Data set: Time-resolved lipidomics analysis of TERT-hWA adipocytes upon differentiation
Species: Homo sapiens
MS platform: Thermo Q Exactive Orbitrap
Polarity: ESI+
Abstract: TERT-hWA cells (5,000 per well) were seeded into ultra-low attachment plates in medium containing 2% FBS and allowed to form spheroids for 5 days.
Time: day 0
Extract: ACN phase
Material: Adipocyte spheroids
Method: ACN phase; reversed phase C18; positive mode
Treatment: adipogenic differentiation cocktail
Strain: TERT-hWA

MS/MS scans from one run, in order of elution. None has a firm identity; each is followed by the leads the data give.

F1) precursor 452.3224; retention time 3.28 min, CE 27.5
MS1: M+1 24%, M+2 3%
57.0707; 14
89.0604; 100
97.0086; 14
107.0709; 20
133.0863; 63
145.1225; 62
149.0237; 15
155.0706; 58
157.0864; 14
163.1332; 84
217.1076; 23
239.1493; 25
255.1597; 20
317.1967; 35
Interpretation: Fragments: 163.1332 C8H19O3+, 145.1225 C8H17O2+, 133.0863 C6H13O3+, 89.0604 C4H9O2+. [M+NH4]+ of C22H42O8, probably Bis[2-(2-butoxyethoxy)ethyl] hexandioate, CCCCOCCOCCOC(=O)CCCCC(=O)OCCOCCOCCCC. (p = 0.71).
Candidates for C22H42O8 [M+NH4]+, with the chance of each: 0.71 Bis[2-(2-butoxyethoxy)ethyl] hexandioate, CCCCOCCOCCOC(=O)CCCCC(=O)OCCOCCOCCCC | 0.29 something else

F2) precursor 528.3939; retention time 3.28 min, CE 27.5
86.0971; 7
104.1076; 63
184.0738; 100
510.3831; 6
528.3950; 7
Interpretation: Low-mass fragments fit 104.1076 C5H14NO+, 86.0971 C5H12N+. Commonly read as 104.1076 (choline), though other structures fit. No confident formula. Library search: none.

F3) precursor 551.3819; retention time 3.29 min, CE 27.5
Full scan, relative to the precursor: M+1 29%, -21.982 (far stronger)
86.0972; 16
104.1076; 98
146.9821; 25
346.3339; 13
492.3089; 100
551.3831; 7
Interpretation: Losses from the precursor: C3H9N to 492.3089. Low-mass fragments fit 104.1076 C5H14NO+. Commonly read as 104.1076 (choline), though other structures fit. No confident formula. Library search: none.

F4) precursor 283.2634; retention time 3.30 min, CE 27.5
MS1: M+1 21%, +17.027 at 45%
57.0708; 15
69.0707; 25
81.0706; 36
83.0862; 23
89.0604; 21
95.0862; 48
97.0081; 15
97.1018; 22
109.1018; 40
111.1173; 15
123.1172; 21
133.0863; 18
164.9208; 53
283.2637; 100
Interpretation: Peaks explained: 109.1018 C8H13+, 95.0862 C7H11+. Ion C18H35O2+, likely [M+H]+ of C18H34O2; structure open. (p = 0.77)

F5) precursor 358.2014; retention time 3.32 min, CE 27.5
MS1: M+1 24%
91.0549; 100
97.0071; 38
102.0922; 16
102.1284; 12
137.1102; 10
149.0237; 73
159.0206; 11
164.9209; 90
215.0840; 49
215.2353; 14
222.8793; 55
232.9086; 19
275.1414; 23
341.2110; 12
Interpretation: Best ion formula, uncertain: C21H28NO4+. This spectrum alone may not be enough to confirm it. Some main peaks are unassigned, so the spectrum may be mixed.

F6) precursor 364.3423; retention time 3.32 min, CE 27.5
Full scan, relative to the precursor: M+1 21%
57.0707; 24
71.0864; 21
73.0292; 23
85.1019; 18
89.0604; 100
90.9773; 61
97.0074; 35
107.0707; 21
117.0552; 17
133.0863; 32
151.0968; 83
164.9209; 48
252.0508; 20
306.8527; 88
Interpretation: [M+NH4]+ of C20H42O4; a weak lead is 2-[2-(2-tetradecoxyethoxy)ethoxy]ethanol, CCCCCCCCCCCCCCOCCOCCOCCO or something close to it. (p = 0.60).
Candidates for C20H42O4 [M+NH4]+, with the chance of each: 0.60 2-[2-(2-tetradecoxyethoxy)ethoxy]ethanol, CCCCCCCCCCCCCCOCCOCCOCCO | 0.40 something else

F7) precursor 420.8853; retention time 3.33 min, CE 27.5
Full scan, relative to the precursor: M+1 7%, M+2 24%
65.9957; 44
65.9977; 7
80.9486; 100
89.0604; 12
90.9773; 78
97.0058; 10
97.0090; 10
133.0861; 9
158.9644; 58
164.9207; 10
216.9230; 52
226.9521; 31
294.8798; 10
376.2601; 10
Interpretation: Likely inorganic or metal-containing ion. (p = 0.80)

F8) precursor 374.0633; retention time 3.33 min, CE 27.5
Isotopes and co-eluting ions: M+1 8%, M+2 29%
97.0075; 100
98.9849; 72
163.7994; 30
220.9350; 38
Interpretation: Likely inorganic or metal-containing ion. (p = 0.80)
